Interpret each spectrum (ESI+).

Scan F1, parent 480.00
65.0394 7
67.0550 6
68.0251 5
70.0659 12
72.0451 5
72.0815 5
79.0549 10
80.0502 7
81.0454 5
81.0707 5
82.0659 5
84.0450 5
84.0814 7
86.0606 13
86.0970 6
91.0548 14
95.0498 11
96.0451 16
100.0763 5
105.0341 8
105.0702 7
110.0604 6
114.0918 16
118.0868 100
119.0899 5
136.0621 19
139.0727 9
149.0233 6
Reads as inorganic or metal-containing ion. A better scan would help confirm this. tR 1.1 min.

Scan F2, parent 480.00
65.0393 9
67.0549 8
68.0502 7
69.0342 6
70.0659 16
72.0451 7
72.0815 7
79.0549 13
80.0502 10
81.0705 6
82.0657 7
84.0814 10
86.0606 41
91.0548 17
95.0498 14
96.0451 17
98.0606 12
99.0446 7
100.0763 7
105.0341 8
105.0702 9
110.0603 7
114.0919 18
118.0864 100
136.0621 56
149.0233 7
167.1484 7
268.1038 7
Reads as inorganic or metal-containing ion. A better scan would help confirm this. tR 1.1 min.

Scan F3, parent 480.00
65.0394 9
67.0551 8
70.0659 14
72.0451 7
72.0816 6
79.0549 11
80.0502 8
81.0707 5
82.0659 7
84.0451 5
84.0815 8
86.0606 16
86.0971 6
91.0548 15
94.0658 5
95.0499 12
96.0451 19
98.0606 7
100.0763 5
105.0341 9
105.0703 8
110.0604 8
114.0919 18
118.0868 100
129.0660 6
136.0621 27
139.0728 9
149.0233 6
Reads as inorganic or metal-containing ion. A better scan would help confirm this. tR 1.1 min.

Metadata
Study organism: Water
Preparation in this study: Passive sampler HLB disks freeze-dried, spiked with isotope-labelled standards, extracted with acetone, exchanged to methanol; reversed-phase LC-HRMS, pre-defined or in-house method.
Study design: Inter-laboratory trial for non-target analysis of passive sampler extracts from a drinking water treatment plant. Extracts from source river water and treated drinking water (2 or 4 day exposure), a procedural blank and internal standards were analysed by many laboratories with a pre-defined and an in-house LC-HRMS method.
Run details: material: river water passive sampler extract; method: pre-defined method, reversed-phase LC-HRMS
